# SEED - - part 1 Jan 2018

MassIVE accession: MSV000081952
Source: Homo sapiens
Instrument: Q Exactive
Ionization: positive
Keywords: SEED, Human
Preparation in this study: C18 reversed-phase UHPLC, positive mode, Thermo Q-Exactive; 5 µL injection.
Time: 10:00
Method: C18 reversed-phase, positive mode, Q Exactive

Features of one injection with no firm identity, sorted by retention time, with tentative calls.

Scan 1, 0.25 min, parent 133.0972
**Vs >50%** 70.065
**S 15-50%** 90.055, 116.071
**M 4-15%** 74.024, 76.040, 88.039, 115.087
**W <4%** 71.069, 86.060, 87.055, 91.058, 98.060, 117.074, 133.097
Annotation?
[M+H]+ of C5H12N2O2, probably Ornithine, NCCCC(N)C(=O)O. Likely class: Carboxylic acids and derivatives.
Assigned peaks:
- 133.097 = C5H13N2O2+ (precursor)
- 116.071 = C5H10NO2+ (NH3 lost)
- 115.087 = C5H11N2O+ (H2O lost)
- 90.055 = C3H8NO2+ (C2H5N lost)
- 88.039 = C3H6NO2+ (C2H7N lost)
- 76.040 = C2H6NO2+ (C3H7N lost)
- 74.024 = C2H4NO2+ (C3H9N lost)
- 70.065 = C4H8N+ (CH5NO2 lost)
Structure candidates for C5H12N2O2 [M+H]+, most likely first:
- Ornithine, NCCCC(N)C(=O)O, p=0.81
- none of these, p=0.19

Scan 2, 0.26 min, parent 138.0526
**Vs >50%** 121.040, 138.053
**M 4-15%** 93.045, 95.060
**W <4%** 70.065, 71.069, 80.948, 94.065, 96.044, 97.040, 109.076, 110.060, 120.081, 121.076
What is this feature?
Composition C5H9NNaO2+; not identified further. Another ion of the same compound would help confirm this.

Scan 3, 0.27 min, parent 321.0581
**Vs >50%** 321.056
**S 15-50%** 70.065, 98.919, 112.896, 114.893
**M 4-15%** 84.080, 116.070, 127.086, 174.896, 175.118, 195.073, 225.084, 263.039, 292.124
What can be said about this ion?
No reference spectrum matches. No confident formula. Low-mass fragments fit 127.086 C6H11N2O+, 116.070 C5H10NO2+, 84.080 C5H10N+, 70.065 C4H8N+. Possible markers: 84.080 (lysine or pipecolate immonium), 70.065 (proline immonium).

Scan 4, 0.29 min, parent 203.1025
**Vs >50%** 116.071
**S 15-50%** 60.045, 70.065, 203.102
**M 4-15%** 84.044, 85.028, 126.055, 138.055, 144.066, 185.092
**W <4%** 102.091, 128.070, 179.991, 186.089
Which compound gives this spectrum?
Tentatively Ser-Pro, NC(CO)C(=O)N1CCCC1C(=O)O or a related isomer (C8H14N2O4, [M+H]+). Likely class: Carboxylic acids and derivatives.
Assigned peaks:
- 203.102 = C8H15N2O4+ (precursor)
- 185.092 = C8H13N2O3+ (H2O lost)
- 144.066 = C6H10NO3+ (C2H5NO lost)
- 138.055 = C7H8NO2+ (CH7NO2 lost)
- 126.055 = C6H8NO2+ (C2H7NO2 lost)
- 116.071 = C5H10NO2+ (C3H5NO2 lost)
- 85.028 = C4H5O2+
- 84.044 = C4H6NO+
- 70.065 = C4H8N+
- 60.045 = C2H6NO+
Structure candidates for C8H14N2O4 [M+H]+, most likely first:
- Ser-Pro, NC(CO)C(=O)N1CCCC1C(=O)O, p=0.64
- none of these, p=0.36

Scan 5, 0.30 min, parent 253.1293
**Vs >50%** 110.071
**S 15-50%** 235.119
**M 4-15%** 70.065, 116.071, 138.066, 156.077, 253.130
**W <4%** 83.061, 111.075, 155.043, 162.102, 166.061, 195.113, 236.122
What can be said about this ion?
Tentatively Histidylproline, NC(Cc1c[nH]cn1)C(=O)N1CCCC1C(=O)O or a related isomer (C11H16N4O3, [M+H]+). Likely class: Carboxylic acids and derivatives.
Assigned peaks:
- 253.130 = C11H17N4O3+ (precursor)
- 235.119 = C11H15N4O2+ (H2O lost)
- 156.077 = C6H10N3O2+ (C5H7NO lost)
- 138.066 = C6H8N3O+
- 116.071 = C5H10NO2+
- 110.071 = C5H8N3+
- 70.065 = C4H8N+
Structure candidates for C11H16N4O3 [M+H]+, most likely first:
- Histidylproline, NC(Cc1c[nH]cn1)C(=O)N1CCCC1C(=O)O, p=0.54
- Pro-His, O=C(O)C(Cc1cnc[nH]1)NC(=O)C1CCCN1, p=0.03
- none of these, p=0.43

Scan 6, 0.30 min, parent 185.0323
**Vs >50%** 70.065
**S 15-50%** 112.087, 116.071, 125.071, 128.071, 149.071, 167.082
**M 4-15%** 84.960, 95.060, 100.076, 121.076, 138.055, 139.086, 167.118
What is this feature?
Composition C5H10KN2O3+; not identified further. Another ion of the same compound would help confirm this.

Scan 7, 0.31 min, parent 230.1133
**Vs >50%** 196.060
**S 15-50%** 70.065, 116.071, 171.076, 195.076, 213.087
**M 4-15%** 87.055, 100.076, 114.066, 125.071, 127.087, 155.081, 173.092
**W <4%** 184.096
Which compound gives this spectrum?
Composition C9H16N3O4+; not identified further. Likely class: Carboxylic acids and derivatives.
Assigned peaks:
- 213.087 = C9H13N2O4+ (NH3 lost)
- 195.076 = C9H11N2O3+ (H2O + NH3 lost)
- 173.092 = C7H13N2O3+ (C2H3NO lost)
- 171.076 = C7H11N2O3+ (C2H5NO lost)
- 155.081 = C7H11N2O2+ (C2H5NO2 lost)
- 127.087 = C6H11N2O+
- 125.071 = C6H9N2O+
- 116.071 = C5H10NO2+
- 114.066 = C4H8N3O+
- 100.076 = C5H10NO+
- 87.055 = C3H7N2O+
- 70.065 = C4H8N+

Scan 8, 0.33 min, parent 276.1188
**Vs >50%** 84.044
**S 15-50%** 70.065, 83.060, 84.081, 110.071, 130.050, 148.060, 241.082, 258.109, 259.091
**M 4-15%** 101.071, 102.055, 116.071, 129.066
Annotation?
Tentatively gamma-Glutamylglutamine, NC(=O)CCC(NC(=O)CCC(N)C(=O)O)C(=O)O or a related isomer (C10H17N3O6, [M+H]+).
Assigned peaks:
- 259.091 = C10H15N2O6+ (NH3 lost)
- 258.109 = C10H16N3O5+ (H2O lost)
- 241.082 = C10H13N2O5+ (H2O + NH3 lost)
- 148.060 = C5H10NO4+
- 130.050 = C5H8NO3+
- 129.066 = C5H9N2O2+
- 116.071 = C5H10NO2+
- 110.071 = C5H8N3+
- 102.055 = C4H8NO2+
- 101.071 = C4H9N2O+
- 84.081 = C5H10N+
- 84.044 = C4H6NO+
- 83.060 = C4H7N2+
- 70.065 = C4H8N+
Structure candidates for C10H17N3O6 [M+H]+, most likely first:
- Gln-Glu, NC(=O)CCC(N)C(=O)NC(CCC(=O)O)C(=O)O, p=0.07
- Glu-Gln, NC(=O)CCC(NC(=O)C(N)CCC(=O)O)C(=O)O, p=0.07
- gamma-Glutamylglutamine, NC(=O)CCC(NC(=O)CCC(N)C(=O)O)C(=O)O, p=0.06
- none of these, p=0.80

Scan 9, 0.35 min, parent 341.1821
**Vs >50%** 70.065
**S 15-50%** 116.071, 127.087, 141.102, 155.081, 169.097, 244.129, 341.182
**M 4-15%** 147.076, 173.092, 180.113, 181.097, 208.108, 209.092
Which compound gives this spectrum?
Tentatively CC(N)C(=O)N1CCCC1C(=O)NCC(=O)N1CCCC1C(=O)O or a related isomer (C15H24N4O5, [M+H]+). Likely class: Polypeptides.
Assigned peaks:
- 341.182 = C15H25N4O5+ (precursor)
- 244.129 = C10H18N3O4+ (C5H7NO lost)
- 209.092 = C10H13N2O3+
- 208.108 = C10H14N3O2+
- 181.097 = C9H13N2O2+
- 180.113 = C9H14N3O+
- 173.092 = C7H13N2O3+
- 169.097 = C8H13N2O2+
- 155.081 = C7H11N2O2+
- 147.076 = C5H11N2O3+
- 141.102 = C7H13N2O+
- 127.087 = C6H11N2O+
- 116.071 = C5H10NO2+
- 70.065 = C4H8N+
Structure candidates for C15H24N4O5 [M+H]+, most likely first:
- CC(N)C(=O)N1CCCC1C(=O)NCC(=O)N1CCCC1C(=O)O, p=0.22
- CC(NC(=O)C1CCCN1)C(=O)NCC(=O)N1CCCC1C(=O)O (in silico), p=0.03
- none of these, p=0.75

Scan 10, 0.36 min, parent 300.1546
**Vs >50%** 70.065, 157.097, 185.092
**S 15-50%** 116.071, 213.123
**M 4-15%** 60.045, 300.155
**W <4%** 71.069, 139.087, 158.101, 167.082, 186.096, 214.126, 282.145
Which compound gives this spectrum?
Likely Ser-Pro-Pro, NC(CO)C(=O)N1CCCC1C(=O)N1CCCC1C(=O)O or a close isomer (C13H21N3O5, [M+H]+).
Assigned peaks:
- 300.155 = C13H22N3O5+ (precursor)
- 213.123 = C10H17N2O3+ (C3H5NO2 lost)
- 185.092 = C8H13N2O3+
- 157.097 = C7H13N2O2+
- 116.071 = C5H10NO2+
- 70.065 = C4H8N+
- 60.045 = C2H6NO+
Structure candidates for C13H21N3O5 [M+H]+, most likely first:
- Ser-Pro-Pro, NC(CO)C(=O)N1CCCC1C(=O)N1CCCC1C(=O)O, p=0.77
- none of these, p=0.23

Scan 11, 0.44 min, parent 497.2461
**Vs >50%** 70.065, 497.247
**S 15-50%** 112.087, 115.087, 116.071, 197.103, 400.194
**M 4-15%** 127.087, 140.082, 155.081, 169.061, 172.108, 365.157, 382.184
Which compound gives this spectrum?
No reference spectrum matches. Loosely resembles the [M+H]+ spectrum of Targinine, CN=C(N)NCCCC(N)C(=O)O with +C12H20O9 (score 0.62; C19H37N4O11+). No confident formula. Low-mass fragments fit 172.108 C7H14N3O2+, 169.061 C7H9N2O3+, 155.081 C7H11N2O2+, 140.082 C6H10N3O+, 127.087 C6H11N2O+, 116.071 C5H10NO2+, 115.087 C5H11N2O+, 112.087 C5H10N3+, 70.065 C4H8N+. Possible markers: 70.065 (proline immonium).

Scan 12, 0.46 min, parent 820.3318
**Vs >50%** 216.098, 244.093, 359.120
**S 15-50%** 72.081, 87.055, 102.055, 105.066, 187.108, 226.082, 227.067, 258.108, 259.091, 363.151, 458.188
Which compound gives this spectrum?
Best ion formula, uncertain: C31H50N9O17+.
Assigned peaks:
- 259.091 = C8H13N5O5+•
- 258.108 = C10H16N3O5+
- 244.093 = C9H14N3O5+
- 226.082 = C9H12N3O4+
- 216.098 = C8H14N3O4+
- 187.108 = C8H15N2O3+
- 105.066 = C3H9N2O2+
- 102.055 = C4H8NO2+
- 87.055 = C3H7N2O+
- 72.081 = C4H10N+

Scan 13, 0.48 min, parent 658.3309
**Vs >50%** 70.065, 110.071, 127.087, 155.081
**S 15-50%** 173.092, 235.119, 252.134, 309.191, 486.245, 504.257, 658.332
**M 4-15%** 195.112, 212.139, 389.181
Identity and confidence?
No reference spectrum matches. No confident formula. Low-mass fragments fit 173.092 C7H13N2O3+, 155.081 C7H11N2O2+, 127.087 C6H11N2O+, 110.071 C5H8N3+, 70.065 C4H8N+. Possible markers: 110.071 (histidine immonium), 70.065 (proline immonium).

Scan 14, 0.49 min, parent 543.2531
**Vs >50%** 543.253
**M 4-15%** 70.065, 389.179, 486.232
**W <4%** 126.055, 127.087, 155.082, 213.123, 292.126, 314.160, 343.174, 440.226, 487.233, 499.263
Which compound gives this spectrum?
C24H36N6NaO7+; most likely C24H36N6O7 as [M+Na]+. No structure assigned. Likely class: Polypeptides. Another ion of the same compound would help confirm this.
Assigned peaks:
- 543.253 = C24H36N6NaO7+ (precursor)
- 499.263 = C23H36N6NaO5+ (CO2 lost)
- 486.232 = C22H33N5NaO6+ (C2H3NO lost)
- 440.226 = C21H31N5NaO4+
- 292.126 = C12H19N3NaO4+
- 213.123 = C10H17N2O3+
- 155.082 = C7H11N2O2+
- 127.087 = C6H11N2O+
- 126.055 = C6H8NO2+
- 70.065 = C4H8N+

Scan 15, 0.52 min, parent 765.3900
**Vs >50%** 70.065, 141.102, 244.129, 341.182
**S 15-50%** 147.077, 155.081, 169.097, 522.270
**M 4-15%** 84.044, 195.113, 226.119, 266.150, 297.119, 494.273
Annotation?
C33H53N10O11+; most likely C33H52N10O11 as [M+H]+. No structure assigned.
Assigned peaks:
- 297.119 = C12H17N4O5+
- 266.150 = C13H20N3O3+
- 244.129 = C10H18N3O4+
- 226.119 = C10H16N3O3+
- 195.113 = C10H15N2O2+
- 169.097 = C8H13N2O2+
- 155.081 = C7H11N2O2+
- 147.077 = C5H11N2O3+
- 141.102 = C7H13N2O+
- 84.044 = C4H6NO+
- 70.065 = C4H8N+
Structure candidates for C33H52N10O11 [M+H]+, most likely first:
- CC(N)C(=O)N1CCCC1C(=O)N1CCCC1C(=O)NC(C)C(=O)NCC(=O)NC(CCC(N)=O)C(=O)N1CCCC1C(=O)NC(CCC(N)=O)C(=O)O (in silico), p=0.11
- none of these, p=0.89

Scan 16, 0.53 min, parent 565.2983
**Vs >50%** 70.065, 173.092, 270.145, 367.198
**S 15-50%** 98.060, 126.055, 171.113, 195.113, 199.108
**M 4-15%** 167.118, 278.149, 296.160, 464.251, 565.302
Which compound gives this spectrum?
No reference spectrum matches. No confident formula. Low-mass fragments fit 173.092 C7H13N2O3+, 171.113 C8H15N2O2+, 167.118 C9H15N2O+, 126.055 C6H8NO2+, 98.060 C5H8NO+, 70.065 C4H8N+. Possible markers: 70.065 (proline immonium).

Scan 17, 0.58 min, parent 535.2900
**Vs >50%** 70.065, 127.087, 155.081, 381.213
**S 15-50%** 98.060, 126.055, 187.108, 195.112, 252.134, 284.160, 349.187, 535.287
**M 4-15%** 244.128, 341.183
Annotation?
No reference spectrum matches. No confident formula. Low-mass fragments fit 155.081 C7H11N2O2+, 127.087 C6H11N2O+, 126.055 C6H8NO2+, 98.060 C5H8NO+, 70.065 C4H8N+. Possible markers: 70.065 (proline immonium).

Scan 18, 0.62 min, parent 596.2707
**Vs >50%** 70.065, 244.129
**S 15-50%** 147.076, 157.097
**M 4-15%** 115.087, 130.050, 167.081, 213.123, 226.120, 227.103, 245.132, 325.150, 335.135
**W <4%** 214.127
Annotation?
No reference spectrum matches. Formula candidates: C30H38N5O8+ (score 0.10, explains 95%). Low-mass fragments fit 167.081 C8H11N2O2+, 157.097 C7H13N2O2+, 147.076 C5H11N2O3+, 130.050 C5H8NO3+, 115.087 C5H11N2O+, 70.065 C4H8N+. Possible markers: 70.065 (proline immonium).

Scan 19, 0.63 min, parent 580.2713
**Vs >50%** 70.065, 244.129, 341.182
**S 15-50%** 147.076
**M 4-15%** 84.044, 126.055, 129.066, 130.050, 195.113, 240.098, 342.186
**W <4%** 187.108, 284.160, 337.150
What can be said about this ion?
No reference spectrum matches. No confident formula. Low-mass fragments fit 147.076 C5H11N2O3+, 129.066 C5H9N2O2+, 126.055 C6H8NO2+, 84.044 C4H6NO+, 70.065 C4H8N+. Possible markers: 70.065 (proline immonium).

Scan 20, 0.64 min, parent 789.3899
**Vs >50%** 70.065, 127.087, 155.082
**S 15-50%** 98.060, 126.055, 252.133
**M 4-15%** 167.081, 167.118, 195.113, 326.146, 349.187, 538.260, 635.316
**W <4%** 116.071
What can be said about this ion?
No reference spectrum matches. No confident formula. Low-mass fragments fit 167.118 C9H15N2O+, 155.082 C7H11N2O2+, 127.087 C6H11N2O+, 126.055 C6H8NO2+, 98.060 C5H8NO+, 70.065 C4H8N+. Possible markers: 70.065 (proline immonium).

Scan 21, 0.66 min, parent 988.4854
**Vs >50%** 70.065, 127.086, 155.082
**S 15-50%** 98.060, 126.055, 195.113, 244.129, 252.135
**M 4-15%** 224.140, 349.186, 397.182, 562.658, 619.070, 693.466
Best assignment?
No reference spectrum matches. No confident formula. Low-mass fragments fit 155.082 C7H11N2O2+, 127.086 C6H11N2O+, 126.055 C6H8NO2+, 98.060 C5H8NO+, 70.065 C4H8N+. Possible markers: 70.065 (proline immonium).

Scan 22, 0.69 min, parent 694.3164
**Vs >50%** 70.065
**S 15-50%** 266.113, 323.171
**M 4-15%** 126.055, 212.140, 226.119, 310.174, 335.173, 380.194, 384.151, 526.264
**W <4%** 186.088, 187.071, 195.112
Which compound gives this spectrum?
Best ion formula, uncertain: C32H45N7NaO9+. Another ion of the same compound would help confirm this.
Assigned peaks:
- 526.264 = C25H37N5NaO6+
- 384.151 = C15H22N5O7+
- 335.173 = C19H24N2NaO2+
- 323.171 = C15H23N4O4+
- 226.119 = C10H16N3O3+
- 126.055 = C6H8NO2+
- 70.065 = C4H8N+

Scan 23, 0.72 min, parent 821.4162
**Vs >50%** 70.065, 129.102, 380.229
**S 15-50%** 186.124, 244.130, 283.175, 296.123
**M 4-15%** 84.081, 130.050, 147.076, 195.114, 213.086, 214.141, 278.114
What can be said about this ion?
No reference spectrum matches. No confident formula. Low-mass fragments fit 147.076 C5H11N2O3+, 130.050 C5H8NO3+, 129.102 C6H13N2O+, 84.081 C5H10N+, 70.065 C4H8N+. Possible markers: 70.065 (proline immonium).

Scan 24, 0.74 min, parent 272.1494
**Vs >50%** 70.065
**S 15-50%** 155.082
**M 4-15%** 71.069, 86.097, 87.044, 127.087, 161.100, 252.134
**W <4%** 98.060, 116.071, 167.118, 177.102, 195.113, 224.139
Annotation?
Best ion formula, uncertain: C13H22NO5+. This spectrum alone may not be enough to confirm it.
Assigned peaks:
- 87.044 = C4H7O2+
- 86.097 = C5H12N+
- 70.065 = C4H8N+

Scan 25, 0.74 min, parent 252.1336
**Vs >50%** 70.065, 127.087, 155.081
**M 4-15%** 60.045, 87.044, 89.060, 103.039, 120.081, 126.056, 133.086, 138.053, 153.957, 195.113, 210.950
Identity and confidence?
Best ion formula, uncertain: C12H18N3O3+.
Assigned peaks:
- 195.113 = C10H15N2O2+ (C2H3NO lost)
- 155.081 = C7H11N2O2+ (C5H7NO lost)
- 127.087 = C6H11N2O+
- 126.056 = C6H8NO2+
- 120.081 = C8H10N+
- 103.039 = C4H7O3+
- 87.044 = C4H7O2+
- 70.065 = C4H8N+
- 60.045 = C2H6NO+
Structure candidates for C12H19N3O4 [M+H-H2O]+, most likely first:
- Gly-Pro-Pro, NCC(=O)N1CCCC1C(=O)N1CCCC1C(=O)O, p=0.30
- none of these, p=0.70

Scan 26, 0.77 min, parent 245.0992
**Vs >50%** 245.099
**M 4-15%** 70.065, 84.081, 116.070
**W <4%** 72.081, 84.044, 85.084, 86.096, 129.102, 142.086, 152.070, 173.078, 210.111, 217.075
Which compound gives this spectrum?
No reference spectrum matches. Formula candidates: C7H13N6O4+ (score 0.30, explains 67%). Low-mass fragments fit 152.070 C8H10NO2+, 142.086 C7H12NO2+, 129.102 C6H13N2O+, 116.070 C5H10NO2+, 86.096 C5H12N+, 84.081 C5H10N+, 84.044 C4H6NO+, 70.065 C4H8N+. Possible markers: 86.096 (leucine or isoleucine immonium), 84.081 (lysine or pipecolate immonium), 70.065 (proline immonium).

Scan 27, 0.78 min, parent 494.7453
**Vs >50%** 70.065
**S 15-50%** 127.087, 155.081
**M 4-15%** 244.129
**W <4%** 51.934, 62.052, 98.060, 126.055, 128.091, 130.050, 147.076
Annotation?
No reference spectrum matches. No confident formula. Low-mass fragments fit 155.081 C7H11N2O2+, 127.087 C6H11N2O+, 70.065 C4H8N+. Possible markers: 70.065 (proline immonium).

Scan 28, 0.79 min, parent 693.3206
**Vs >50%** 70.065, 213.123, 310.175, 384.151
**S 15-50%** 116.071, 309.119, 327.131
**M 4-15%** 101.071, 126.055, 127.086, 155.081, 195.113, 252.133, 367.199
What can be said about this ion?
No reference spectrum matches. No confident formula. Low-mass fragments fit 155.081 C7H11N2O2+, 127.086 C6H11N2O+, 126.055 C6H8NO2+, 116.071 C5H10NO2+, 101.071 C4H9N2O+, 70.065 C4H8N+. Possible markers: 70.065 (proline immonium).

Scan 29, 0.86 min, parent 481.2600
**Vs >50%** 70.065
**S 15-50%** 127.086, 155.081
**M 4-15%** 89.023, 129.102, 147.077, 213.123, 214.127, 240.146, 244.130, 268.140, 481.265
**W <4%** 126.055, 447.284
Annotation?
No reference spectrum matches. No confident formula. Low-mass fragments fit 155.081 C7H11N2O2+, 147.077 C5H11N2O3+, 129.102 C6H13N2O+, 127.086 C6H11N2O+, 89.023 C3H5O3+, 70.065 C4H8N+. Possible markers: 70.065 (proline immonium).
